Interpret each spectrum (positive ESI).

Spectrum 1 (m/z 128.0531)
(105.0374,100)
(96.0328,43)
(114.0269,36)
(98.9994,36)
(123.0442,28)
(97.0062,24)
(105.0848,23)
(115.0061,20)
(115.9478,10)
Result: Tentative composition C6H10NS+. A better scan would help confirm this. Some main peaks are unassigned, so the spectrum may be mixed. Retention 55 s.

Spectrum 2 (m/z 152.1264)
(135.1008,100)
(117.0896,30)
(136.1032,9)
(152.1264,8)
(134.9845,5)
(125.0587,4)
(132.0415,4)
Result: Likely formula C6H14O3 ([M+NH4]+, ion C6H18NO3+). A better scan would help confirm this. Retention 56 s.
Annotated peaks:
117.0896 C6H13O2+ loss of H2O + NH3
135.1008 C6H15O3+ loss of NH3
152.1264 precursor
Ranked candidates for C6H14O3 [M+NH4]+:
1,1'-oxydi-2-propanol, CC(O)COCC(C)O, p=11%
2-(2-Ethoxyethoxy)ethanol, CCOCCOCCO, p=9%
none of these, p=80%

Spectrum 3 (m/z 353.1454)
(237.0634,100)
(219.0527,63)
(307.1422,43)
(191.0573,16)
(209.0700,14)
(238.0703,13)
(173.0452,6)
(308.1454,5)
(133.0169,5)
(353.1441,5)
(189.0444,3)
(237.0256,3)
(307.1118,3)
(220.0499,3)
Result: Tentative composition C20H21N2O4+. Retention 48 s.
Annotated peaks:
209.0700 C13H9N2O+
237.0634 C14H9N2O2+
307.1422 C19H19N2O2+ loss of CH2O2

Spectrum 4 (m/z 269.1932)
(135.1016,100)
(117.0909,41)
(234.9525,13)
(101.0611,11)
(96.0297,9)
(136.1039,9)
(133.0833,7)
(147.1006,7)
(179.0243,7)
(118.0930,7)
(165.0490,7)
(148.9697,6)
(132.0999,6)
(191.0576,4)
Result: The ion is C12H29O6+. A better scan would help confirm this. Retention 56 s.
Annotated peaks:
101.0611 C5H9O2+
117.0909 C6H13O2+
135.1016 C6H15O3+
147.1006 C7H15O3+

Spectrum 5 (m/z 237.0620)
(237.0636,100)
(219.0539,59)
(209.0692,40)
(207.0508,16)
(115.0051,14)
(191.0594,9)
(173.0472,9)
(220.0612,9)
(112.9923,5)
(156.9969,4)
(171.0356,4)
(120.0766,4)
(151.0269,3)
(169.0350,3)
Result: Reads as metal adduct ion. A better scan would help confirm this. Retention 47 s.

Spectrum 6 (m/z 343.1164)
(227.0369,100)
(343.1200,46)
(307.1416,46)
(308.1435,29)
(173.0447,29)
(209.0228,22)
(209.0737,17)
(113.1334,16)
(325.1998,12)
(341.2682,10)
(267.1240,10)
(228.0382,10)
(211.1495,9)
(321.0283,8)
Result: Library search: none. No formula scored well. Losses from the precursor: HCl to 307.1416. By mass alone: 113.1334 C8H17+. Retention 59 s.

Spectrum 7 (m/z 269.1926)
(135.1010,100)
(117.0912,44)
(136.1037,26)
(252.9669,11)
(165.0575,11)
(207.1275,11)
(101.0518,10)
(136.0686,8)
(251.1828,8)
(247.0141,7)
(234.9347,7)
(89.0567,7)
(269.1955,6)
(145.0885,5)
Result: Tentative composition C12H29O6+. A better scan would help confirm this. Retention 55 s.
Annotated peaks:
117.0912 C6H13O2+
135.1010 C6H15O3+
251.1828 C12H27O5+ loss of H2O
269.1955 precursor

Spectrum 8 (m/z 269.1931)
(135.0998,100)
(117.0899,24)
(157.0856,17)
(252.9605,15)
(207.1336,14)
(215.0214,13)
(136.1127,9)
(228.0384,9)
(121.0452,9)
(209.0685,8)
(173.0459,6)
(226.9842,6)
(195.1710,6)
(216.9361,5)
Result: Tentative composition C12H29O6+. A better scan would help confirm this. Retention 52 s.
Annotated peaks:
117.0899 C6H13O2+
135.0998 C6H15O3+

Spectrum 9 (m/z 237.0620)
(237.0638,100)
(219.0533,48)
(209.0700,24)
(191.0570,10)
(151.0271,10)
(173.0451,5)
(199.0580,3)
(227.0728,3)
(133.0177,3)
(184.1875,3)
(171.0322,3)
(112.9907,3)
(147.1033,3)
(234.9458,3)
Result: Reads as metal adduct ion. A better scan would help confirm this. Retention 48 s.

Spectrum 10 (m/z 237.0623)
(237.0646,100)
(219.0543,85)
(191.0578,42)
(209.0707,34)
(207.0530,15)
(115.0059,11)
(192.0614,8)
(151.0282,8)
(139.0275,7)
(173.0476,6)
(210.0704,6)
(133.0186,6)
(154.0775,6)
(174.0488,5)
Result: Reads as metal adduct ion. Retention 51 s.

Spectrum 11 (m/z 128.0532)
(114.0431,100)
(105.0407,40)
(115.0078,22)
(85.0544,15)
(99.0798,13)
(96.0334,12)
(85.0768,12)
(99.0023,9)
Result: Tentative composition C6H10NS+. A better scan would help confirm this. Some main peaks are unassigned, so the spectrum may be mixed. Retention 59 s.

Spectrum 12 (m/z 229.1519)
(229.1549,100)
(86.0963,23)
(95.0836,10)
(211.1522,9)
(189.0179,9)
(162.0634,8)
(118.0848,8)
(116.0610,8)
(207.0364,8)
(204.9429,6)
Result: Tentative composition C11H21N2O3+. A better scan would help confirm this. Retention 57 s.

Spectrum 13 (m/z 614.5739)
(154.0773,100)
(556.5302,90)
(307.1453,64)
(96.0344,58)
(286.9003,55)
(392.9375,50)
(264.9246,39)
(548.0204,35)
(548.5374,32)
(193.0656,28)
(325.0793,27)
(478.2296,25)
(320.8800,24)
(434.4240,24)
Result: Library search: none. Formula candidates: C37H76NO5+ 0.24. Retention 54 s.

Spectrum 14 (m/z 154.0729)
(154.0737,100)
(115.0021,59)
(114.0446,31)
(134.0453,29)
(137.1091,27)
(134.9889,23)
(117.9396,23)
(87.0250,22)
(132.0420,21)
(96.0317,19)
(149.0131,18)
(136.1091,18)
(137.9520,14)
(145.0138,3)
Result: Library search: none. No formula scored well. Retention 47 s.

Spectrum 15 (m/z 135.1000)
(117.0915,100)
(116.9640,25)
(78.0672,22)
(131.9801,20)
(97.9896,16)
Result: Likely formula C6H14O3 ([M+H]+, ion C6H15O3+). Class: Organooxygen compounds. A better scan would help confirm this. Retention 55 s.
Annotated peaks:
117.0915 C6H13O2+ loss of H2O

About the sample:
Source: Homo sapiens
Instrument: maXis
Method: C18 reverse phase, ESI positive, maXis
Extract: ethanol-water 1:1
Material: facial skin swab
Clinical group: healthy
Project: Shiseido skin samples
